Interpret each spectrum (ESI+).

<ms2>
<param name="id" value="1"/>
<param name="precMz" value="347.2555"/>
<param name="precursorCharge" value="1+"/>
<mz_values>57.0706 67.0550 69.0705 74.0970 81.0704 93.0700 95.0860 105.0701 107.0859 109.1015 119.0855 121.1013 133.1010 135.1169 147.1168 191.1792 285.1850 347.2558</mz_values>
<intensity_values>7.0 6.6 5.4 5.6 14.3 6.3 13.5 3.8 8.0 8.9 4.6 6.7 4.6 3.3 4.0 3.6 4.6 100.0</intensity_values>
<ann>"C4H9+" "C5H7+" "C5H9+" "" "C6H9+" "C7H9+" "C7H11+" "C8H9+" "C8H11+" "C8H13+" "C9H11+" "" "" "" "" "C14H23+" "" "C20H36NaO3+ (precursor)"</ann>
</ms2>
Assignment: Tentative composition C20H36NaO3+. It comes off at 7.8 min.

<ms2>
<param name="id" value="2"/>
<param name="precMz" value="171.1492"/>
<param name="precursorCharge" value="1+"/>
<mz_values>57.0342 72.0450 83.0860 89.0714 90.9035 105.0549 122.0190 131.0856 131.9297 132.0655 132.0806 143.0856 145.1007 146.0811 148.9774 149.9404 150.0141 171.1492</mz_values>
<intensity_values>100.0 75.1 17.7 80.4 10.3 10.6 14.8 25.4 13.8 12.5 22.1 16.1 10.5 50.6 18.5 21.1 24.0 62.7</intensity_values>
<ann>"C3H5O+" "C3H6NO+ (loss of C6H13N)" "C6H11+ (loss of C3H8N2O)" "C3H9N2O+ (loss of C6H10)" "" "" "" "" "" "" "" "" "" "" "" "" "" "C9H19N2O+ (precursor)"</ann>
</ms2>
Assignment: Likely formula C9H18N2O ([M+H]+, ion C9H19N2O+). It comes off at 7.9 min.

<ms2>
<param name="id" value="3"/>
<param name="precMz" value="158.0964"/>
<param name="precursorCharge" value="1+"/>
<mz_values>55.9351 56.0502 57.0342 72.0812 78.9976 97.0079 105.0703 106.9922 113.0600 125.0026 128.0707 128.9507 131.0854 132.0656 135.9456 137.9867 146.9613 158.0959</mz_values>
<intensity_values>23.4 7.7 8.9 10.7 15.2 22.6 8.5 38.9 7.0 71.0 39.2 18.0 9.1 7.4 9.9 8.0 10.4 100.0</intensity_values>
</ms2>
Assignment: Precursor loses HCN to 131.0854. Low-mass fragments fit 131.0854 C10H11+, 105.0703 C8H9+. It comes off at 7.6 min.

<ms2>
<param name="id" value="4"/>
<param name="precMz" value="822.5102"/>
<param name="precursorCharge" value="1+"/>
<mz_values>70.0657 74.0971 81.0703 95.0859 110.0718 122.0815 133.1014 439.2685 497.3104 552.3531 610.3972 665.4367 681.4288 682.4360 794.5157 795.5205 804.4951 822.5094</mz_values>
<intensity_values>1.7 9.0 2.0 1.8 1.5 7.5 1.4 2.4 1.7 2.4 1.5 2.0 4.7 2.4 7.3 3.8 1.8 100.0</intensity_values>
<ann>"C4H8N+" "C4H12N+" "C6H9+" "C7H11+" "C5H8N3+" "C4H12NO3+" "" "" "" "" "" "C35H58N6NaO5+" "" "" "C41H69N7NaO7+ (loss of CO)" "" "" "C42H69N7NaO8+ (precursor)"</ann>
</ms2>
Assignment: Tentative composition C42H69N7NaO8+. This ion alone may not settle the call. It comes off at 8.0 min.

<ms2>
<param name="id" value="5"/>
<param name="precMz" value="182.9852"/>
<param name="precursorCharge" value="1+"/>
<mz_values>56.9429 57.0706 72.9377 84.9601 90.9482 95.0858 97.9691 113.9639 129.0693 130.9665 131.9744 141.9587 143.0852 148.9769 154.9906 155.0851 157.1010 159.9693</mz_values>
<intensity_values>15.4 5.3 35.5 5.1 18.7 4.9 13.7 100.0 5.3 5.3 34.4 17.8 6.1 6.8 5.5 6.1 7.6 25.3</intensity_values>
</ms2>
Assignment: Reads as inorganic or metal-containing ion. It comes off at 7.8 min.

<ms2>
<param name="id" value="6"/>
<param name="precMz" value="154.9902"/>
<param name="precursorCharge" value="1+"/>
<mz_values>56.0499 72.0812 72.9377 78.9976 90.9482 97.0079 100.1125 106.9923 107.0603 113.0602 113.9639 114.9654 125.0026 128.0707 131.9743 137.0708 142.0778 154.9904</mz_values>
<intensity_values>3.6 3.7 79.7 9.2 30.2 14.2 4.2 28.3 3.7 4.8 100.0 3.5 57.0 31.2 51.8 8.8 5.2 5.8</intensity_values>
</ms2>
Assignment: Likely iron adduct ion: FeC4H7N2O+. It comes off at 7.7 min.

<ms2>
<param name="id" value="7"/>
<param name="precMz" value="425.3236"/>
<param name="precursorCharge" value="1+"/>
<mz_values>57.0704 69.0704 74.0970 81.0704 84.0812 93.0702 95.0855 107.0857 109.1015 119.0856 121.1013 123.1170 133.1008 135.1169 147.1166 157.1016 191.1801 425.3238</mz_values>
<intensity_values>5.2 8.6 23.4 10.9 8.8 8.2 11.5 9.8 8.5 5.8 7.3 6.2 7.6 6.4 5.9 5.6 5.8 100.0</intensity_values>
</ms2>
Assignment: Low-mass fragments fit 157.1016 C12H13+, 119.0856 C9H11+, 109.1015 C8H13+, 107.0857 C8H11+, 95.0855 C7H11+, 93.0702 C7H9+, 84.0812 C5H10N+, 81.0704 C6H9+, 69.0704 C5H9+, 57.0704 C4H9+. Possible markers: 84.0812 (lysine or pipecolate immonium). It comes off at 7.8 min.

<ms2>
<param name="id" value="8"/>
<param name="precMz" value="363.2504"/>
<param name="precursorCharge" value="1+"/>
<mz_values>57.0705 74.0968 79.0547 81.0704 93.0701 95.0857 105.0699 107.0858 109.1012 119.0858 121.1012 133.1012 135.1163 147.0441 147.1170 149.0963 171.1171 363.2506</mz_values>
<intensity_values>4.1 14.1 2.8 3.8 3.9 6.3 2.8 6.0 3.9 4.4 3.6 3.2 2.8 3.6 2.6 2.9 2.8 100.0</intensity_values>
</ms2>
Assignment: Low-mass fragments fit 149.0963 C10H13O+, 119.0858 C9H11+, 109.1012 C8H13+, 107.0858 C8H11+, 105.0699 C8H9+, 95.0857 C7H11+, 93.0701 C7H9+, 81.0704 C6H9+, 79.0547 C6H7+, 74.0968 C4H12N+. It comes off at 7.8 min.

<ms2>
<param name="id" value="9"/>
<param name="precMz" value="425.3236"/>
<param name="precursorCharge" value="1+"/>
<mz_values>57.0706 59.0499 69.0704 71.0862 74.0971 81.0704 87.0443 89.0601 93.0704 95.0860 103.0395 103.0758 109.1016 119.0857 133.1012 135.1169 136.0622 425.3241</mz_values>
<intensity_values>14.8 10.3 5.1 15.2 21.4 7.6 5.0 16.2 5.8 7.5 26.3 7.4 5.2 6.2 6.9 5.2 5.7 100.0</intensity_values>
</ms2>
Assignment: Low-mass fragments fit 136.0622 C5H6N5+, 119.0857 C9H11+, 109.1016 C8H13+, 103.0758 C5H11O2+, 103.0395 C4H7O3+, 95.0860 C7H11+, 93.0704 C7H9+, 89.0601 C4H9O2+, 87.0443 C4H7O2+, 81.0704 C6H9+, 69.0704 C5H9+. Possible markers: 136.0622 (protonated adenine), 89.0601 (polyethylene glycol unit). It comes off at 7.7 min.

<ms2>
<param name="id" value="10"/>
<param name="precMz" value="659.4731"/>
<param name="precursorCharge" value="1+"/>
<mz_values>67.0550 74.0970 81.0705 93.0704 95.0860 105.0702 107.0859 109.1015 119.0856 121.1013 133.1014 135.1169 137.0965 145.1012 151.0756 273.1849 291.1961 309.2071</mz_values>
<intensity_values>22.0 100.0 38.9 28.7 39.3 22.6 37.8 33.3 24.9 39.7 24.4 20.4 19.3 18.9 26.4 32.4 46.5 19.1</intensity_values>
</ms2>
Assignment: Low-mass fragments fit 151.0756 C9H11O2+, 137.0965 C9H13O+, 119.0856 C9H11+, 109.1015 C8H13+, 107.0859 C8H11+, 105.0702 C8H9+, 95.0860 C7H11+, 93.0704 C7H9+. It comes off at 7.7 min.

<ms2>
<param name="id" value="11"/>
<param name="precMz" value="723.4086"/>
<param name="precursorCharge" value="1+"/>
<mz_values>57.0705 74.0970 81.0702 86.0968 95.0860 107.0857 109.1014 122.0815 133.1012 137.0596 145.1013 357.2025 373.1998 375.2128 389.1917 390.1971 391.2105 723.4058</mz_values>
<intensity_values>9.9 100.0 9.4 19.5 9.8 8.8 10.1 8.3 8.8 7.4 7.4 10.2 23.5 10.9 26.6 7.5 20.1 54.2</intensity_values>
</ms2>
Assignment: Low-mass fragments fit 122.0815 C4H12NO3+, 109.1014 C8H13+, 107.0857 C8H11+, 95.0860 C7H11+, 86.0968 C5H12N+, 81.0702 C6H9+. Possible markers: 86.0968 (leucine or isoleucine immonium). It comes off at 7.6 min.

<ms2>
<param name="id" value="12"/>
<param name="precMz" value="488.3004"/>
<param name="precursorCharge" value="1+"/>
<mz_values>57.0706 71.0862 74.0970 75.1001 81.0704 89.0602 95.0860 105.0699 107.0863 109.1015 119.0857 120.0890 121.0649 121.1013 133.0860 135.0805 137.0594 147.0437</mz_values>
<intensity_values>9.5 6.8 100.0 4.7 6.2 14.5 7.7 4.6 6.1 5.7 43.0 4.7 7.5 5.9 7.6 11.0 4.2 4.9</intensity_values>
<ann>"C4H9+" "C5H11+" "" "" "C6H9+" "" "C7H11+" "C8H9+" "C8H11+" "C8H13+" "C9H11+" "" "C8H9O+" "" "" "C9H11O+" "C8H9O2+" "C9H7O2+"</ann>
</ms2>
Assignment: Tentative composition C28H42NO6+. It comes off at 7.7 min.

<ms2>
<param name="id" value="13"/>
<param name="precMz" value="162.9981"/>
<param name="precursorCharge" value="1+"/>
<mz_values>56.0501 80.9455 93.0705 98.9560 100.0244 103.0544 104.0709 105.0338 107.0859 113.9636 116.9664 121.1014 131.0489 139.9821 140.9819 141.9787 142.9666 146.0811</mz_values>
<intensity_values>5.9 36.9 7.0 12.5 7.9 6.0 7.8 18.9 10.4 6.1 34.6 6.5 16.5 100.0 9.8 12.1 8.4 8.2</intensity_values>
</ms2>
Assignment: Reads as inorganic or metal-containing ion. It comes off at 8.0 min.

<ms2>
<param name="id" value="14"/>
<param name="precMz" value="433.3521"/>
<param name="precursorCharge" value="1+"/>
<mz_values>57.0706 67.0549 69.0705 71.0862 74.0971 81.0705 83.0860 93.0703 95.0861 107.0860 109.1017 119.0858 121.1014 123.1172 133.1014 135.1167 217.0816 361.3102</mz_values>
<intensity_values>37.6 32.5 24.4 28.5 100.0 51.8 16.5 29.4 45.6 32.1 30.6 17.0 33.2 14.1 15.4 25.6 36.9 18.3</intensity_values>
<ann>"C4H9+" "C5H7+" "C5H9+" "C5H11+" "" "C6H9+" "C6H11+" "C7H9+" "C7H11+" "C8H11+" "C8H13+" "C9H11+" "" "" "" "" "" "C24H41O2+ (loss of H8O4)"</ann>
</ms2>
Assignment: Likely formula C24H48O6 ([M+H]+, ion C24H49O6+). It comes off at 7.7 min.
Possible structures for C24H48O6 [M+H]+ (probability): CCCCCCCC(O)C(O)CCC(O)C(O)CCCCCCCCCCC(=O)O (in silico), p=0.06; Tetrasclerol F, CCCCCCCCCC(O)C(O)CCC(O)C(O)CCCCCCCCC(=O)O, p=0.04; something else, p=0.90

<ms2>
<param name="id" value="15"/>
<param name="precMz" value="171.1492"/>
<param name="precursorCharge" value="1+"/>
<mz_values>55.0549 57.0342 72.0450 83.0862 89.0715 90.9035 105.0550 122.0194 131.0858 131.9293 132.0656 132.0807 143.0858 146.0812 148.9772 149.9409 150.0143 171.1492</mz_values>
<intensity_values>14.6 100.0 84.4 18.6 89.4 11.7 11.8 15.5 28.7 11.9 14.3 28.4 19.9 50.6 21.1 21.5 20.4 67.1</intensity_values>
<ann>"C4H7+" "C3H5O+" "C3H6NO+ (loss of C6H13N)" "C6H11+ (loss of C3H8N2O)" "C3H9N2O+ (loss of C6H10)" "" "" "" "" "" "" "" "" "" "" "" "" "C9H19N2O+ (precursor)"</ann>
</ms2>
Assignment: Likely formula C9H18N2O ([M+H]+, ion C9H19N2O+). It comes off at 7.8 min.

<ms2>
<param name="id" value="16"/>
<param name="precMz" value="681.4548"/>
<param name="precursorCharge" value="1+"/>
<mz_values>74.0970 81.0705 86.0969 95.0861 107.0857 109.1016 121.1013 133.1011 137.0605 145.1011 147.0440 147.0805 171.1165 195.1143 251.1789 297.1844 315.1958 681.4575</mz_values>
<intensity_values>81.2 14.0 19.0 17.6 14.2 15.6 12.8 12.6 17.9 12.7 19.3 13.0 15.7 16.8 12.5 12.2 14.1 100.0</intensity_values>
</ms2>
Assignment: Low-mass fragments fit 171.1165 C13H15+, 109.1016 C8H13+, 107.0857 C8H11+, 95.0861 C7H11+, 86.0969 C5H12N+. Possible markers: 86.0969 (leucine or isoleucine immonium). It comes off at 7.9 min.

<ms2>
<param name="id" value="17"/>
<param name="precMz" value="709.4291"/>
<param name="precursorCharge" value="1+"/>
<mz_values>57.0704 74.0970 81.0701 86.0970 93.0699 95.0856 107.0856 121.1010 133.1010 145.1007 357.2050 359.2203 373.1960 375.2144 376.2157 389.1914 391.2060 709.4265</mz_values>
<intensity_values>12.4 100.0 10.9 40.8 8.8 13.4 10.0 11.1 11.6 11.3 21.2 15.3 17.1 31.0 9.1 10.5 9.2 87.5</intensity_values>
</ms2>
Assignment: Low-mass fragments fit 107.0856 C8H11+, 95.0856 C7H11+, 93.0699 C7H9+, 86.0970 C5H12N+, 81.0701 C6H9+, 57.0704 C4H9+. Possible markers: 86.0970 (leucine or isoleucine immonium). It comes off at 7.9 min.

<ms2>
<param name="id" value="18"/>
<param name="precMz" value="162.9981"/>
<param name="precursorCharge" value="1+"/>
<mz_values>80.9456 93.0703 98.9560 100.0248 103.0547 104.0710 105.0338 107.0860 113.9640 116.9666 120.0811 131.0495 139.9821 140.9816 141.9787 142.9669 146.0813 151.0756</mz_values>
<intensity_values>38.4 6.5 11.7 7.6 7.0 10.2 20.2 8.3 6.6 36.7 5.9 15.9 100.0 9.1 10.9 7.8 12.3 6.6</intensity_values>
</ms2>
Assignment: Reads as inorganic or metal-containing ion. A better scan would help confirm this. It comes off at 7.8 min.

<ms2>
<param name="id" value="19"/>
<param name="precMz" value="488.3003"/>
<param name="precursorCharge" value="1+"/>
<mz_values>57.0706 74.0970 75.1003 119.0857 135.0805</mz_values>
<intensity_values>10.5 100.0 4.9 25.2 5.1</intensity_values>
<ann>"C4H9+" "" "" "C9H11+" "C9H11O+"</ann>
</ms2>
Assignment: Tentative composition C28H42NO6+. A better scan would help confirm this. It comes off at 7.8 min.

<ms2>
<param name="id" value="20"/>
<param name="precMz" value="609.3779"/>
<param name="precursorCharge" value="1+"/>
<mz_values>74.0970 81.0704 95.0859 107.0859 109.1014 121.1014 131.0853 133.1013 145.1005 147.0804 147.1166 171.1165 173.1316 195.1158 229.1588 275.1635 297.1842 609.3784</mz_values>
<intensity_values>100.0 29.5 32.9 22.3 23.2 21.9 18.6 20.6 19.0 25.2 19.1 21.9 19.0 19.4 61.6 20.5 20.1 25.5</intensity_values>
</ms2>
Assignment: Low-mass fragments fit 171.1165 C13H15+, 147.0804 C10H11O+, 131.0853 C10H11+, 109.1014 C8H13+, 107.0859 C8H11+, 95.0859 C7H11+, 81.0704 C6H9+. It comes off at 7.9 min.

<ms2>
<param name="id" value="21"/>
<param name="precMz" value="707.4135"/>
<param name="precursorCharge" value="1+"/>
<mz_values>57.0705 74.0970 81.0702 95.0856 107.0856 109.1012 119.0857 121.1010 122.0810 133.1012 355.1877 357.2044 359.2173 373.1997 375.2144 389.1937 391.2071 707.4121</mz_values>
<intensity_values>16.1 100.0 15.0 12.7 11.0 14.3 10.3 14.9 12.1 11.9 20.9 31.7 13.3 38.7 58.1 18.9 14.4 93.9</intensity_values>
<ann>"C4H9+" "" "C6H9+" "C7H11+" "C8H11+" "C8H13+" "C9H11+" "" "" "" "C20H28NaO4+" "C20H30NaO4+" "" "C20H30NaO5+" "C20H32NaO5+" "C20H30NaO6+" "" "C40H60NaO9+ (precursor)"</ann>
</ms2>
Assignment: Likely formula C40H60O9 ([M+Na]+, ion C40H60NaO9+). It comes off at 7.8 min.

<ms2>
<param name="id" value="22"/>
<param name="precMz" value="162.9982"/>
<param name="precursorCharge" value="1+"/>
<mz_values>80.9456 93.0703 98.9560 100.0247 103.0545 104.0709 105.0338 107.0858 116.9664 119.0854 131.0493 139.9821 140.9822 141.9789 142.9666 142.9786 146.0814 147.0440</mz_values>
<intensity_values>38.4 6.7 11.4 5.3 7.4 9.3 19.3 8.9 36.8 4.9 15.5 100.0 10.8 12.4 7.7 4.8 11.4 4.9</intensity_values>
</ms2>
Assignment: Reads as inorganic or metal-containing ion. It comes off at 7.6 min.

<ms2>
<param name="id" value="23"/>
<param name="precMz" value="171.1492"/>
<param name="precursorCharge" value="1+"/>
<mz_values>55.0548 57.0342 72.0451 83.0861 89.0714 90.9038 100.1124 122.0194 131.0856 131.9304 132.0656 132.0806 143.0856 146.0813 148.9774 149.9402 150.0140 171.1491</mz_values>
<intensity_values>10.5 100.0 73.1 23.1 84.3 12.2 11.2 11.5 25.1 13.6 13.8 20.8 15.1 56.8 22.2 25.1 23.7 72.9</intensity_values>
<ann>"C4H7+" "C3H5O+" "C3H6NO+ (loss of C6H13N)" "C6H11+ (loss of C3H8N2O)" "C3H9N2O+ (loss of C6H10)" "" "C6H14N+ (loss of C3H5NO)" "" "" "" "" "" "" "" "" "" "" "C9H19N2O+ (precursor)"</ann>
</ms2>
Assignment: Likely formula C9H18N2O ([M+H]+, ion C9H19N2O+). It comes off at 7.7 min.

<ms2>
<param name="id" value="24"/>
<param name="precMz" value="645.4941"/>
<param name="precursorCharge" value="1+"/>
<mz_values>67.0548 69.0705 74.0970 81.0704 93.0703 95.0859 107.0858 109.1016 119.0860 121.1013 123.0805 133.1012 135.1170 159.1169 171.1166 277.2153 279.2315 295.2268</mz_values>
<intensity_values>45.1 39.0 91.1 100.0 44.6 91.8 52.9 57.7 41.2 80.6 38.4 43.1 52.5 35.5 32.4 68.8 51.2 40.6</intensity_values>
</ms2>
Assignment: Low-mass fragments fit 171.1166 C13H15+, 123.0805 C8H11O+, 119.0860 C9H11+, 109.1016 C8H13+, 107.0858 C8H11+, 95.0859 C7H11+, 93.0703 C7H9+, 81.0704 C6H9+. It comes off at 7.9 min.

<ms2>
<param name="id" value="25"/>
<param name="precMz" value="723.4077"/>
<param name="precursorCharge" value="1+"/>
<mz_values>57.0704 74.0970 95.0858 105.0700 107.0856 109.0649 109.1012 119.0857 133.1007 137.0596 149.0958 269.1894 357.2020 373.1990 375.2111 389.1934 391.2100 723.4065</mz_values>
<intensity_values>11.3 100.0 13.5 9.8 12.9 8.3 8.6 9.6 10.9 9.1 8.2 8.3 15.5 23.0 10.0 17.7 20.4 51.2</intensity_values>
<ann>"C4H9+" "" "C7H11+" "C8H9+" "C8H11+" "C7H9O+" "C8H13+" "C9H11+" "" "C8H9O2+" "C10H13O+" "C19H25O+" "" "C20H30NaO5+" "C29H27+" "C20H30NaO6+" "C20H32NaO6+" "C40H60NaO10+ (precursor)"</ann>
</ms2>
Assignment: Likely formula C20H30O5 ([2M+Na]+, ion C40H60NaO10+). This ion alone may not settle the call. It comes off at 7.8 min.

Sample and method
Source given for the study: environmental samples
Instrument: Q Exactive HF
Preparation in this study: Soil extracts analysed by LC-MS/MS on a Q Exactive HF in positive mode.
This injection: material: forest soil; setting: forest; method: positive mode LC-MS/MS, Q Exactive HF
Study: Tuebingen Forest Soil Meta-Metabolome
Repository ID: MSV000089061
